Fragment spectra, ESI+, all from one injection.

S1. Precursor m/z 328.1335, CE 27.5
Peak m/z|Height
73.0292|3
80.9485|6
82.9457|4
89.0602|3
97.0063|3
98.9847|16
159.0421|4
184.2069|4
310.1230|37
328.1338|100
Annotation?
Precursor loses H2O to 310.1230. Small ions: 89.0602 C4H9O2+. The spectrum may be mixed. RT 74 s.

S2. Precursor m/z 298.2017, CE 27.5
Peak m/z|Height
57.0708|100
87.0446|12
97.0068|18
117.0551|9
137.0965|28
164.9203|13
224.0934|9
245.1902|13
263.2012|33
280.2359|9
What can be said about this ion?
Tentative composition C16H28NO4+. Estimated probability 0.81. The spectrum may be mixed. RT 72 s.
Fragment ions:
57.0708: C4H9+
87.0446: C4H7O2+
117.0551: C5H9O3+ loss of C11H19NO
137.0965: C9H13O+ loss of C7H15NO3

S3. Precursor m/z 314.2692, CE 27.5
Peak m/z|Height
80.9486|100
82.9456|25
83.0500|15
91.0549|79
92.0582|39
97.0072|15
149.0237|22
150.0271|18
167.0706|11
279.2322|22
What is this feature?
Tentative composition C18H36NO3+. Much of the strong signal is not assigned to this ion. The spectrum may be mixed. RT 75 s.

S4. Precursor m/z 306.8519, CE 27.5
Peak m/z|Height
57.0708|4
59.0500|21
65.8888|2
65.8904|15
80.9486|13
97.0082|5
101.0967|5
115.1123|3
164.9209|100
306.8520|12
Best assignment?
Reads as inorganic or metal-containing ion. Estimated probability 0.80. The spectrum may be mixed. RT 75 s.

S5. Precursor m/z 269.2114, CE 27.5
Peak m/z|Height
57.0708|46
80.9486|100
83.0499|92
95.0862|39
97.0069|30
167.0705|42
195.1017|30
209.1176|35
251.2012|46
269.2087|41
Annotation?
Ion formula C16H29O3+; adduct and structure open. Estimated probability 0.91. The spectrum may be mixed. RT 78 s.
Fragment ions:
57.0708: C4H9+
83.0499: C5H7O+ loss of C11H22O2
95.0862: C7H11+ loss of C9H18O3
251.2012: C16H27O2+ loss of H2O
269.2087: C16H29O3+ (precursor)

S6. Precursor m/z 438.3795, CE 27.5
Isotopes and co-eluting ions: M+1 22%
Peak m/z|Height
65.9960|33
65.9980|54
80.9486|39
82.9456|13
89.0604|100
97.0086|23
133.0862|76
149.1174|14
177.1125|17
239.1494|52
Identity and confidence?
Tentative composition C23H52NO6+. Likely class: Organooxygen compounds. Estimated probability 0.90. RT 74 s.
Fragment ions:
149.1174: C7H17O3+
239.1494: C10H23O6+ loss of C13H29N

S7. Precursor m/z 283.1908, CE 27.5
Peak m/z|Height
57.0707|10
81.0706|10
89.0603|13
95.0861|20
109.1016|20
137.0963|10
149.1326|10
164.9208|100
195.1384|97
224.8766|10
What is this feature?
Ion C16H27O4+, likely [M+H]+ of C16H26O4; structure open. Estimated probability 0.76. The spectrum may be mixed. RT 79 s.
Fragment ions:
57.0707: C4H9+
81.0706: C6H9+
95.0861: C7H11+ loss of C9H16O4
109.1016: C8H13+ loss of C8H14O4
137.0963: C9H13O+ loss of C7H14O3
149.1326: C11H17+ loss of C5H10O4
195.1384: C12H19O2+ loss of C4H8O2

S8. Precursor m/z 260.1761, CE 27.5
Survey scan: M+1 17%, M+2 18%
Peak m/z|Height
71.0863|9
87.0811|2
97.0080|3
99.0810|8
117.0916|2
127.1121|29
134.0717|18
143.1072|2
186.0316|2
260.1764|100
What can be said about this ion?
Small ions: 134.0717 C7H8N3+, 127.1121 C8H15O+, 99.0810 C6H11O+, 87.0811 C5H11O+. RT 71 s.

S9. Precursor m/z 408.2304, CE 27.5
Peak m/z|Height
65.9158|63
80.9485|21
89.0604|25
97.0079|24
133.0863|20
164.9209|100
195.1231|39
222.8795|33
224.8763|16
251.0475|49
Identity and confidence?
Small ions: 133.0863 C6H13O3+, 89.0604 C4H9O2+. Possible markers: 133.0863 (polyethylene glycol unit), 89.0604 (polyethylene glycol unit). The spectrum may be mixed. RT 75 s.

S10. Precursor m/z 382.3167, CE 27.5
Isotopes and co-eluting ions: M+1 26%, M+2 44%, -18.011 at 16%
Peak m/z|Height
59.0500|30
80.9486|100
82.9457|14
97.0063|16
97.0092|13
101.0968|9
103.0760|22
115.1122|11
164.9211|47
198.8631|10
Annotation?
Small ions: 115.1122 C7H15O+, 103.0760 C5H11O2+, 101.0968 C6H13O+. RT 79 s.

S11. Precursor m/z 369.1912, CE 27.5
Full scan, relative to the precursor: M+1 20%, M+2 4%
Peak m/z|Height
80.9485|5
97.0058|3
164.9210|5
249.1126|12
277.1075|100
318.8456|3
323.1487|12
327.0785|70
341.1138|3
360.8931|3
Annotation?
Ion C19H29O7+, likely [M+H]+ of C19H28O7; structure open. Much of the strong signal is not assigned to this ion. RT 74 s.

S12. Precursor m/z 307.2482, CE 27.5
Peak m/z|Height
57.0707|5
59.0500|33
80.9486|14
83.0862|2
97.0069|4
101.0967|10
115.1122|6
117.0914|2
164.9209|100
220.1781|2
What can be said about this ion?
Ion formula C16H35O5+; adduct and structure open. This scan alone may not settle the call. Much of the strong signal is not assigned to this ion. The spectrum may be mixed. RT 72 s.

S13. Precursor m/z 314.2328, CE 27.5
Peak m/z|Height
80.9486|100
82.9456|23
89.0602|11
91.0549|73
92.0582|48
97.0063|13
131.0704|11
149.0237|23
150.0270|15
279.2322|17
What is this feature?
Tentative composition C17H32NO4+. Much of the strong signal is not assigned to this ion. The spectrum may be mixed. RT 73 s.

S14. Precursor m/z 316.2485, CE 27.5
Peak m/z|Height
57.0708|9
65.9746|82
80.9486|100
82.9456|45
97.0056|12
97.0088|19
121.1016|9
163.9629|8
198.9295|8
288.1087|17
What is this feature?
Tentative composition C17H34NO4+. Another ion of the same compound would help confirm this. Much of the strong signal is not assigned to this ion. The spectrum may be mixed. RT 78 s.

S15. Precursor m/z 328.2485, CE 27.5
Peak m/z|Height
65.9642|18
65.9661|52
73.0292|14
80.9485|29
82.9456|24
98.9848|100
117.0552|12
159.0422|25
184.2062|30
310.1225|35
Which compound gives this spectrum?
Tentative composition C18H34NO4+. This scan alone may not settle the call. The spectrum may be mixed. RT 79 s.

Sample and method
Acquired on: Thermo Q Exactive Orbitrap
Sample metadata: method: ACN phase; reversed phase C18; positive mode; run type: blank
Study: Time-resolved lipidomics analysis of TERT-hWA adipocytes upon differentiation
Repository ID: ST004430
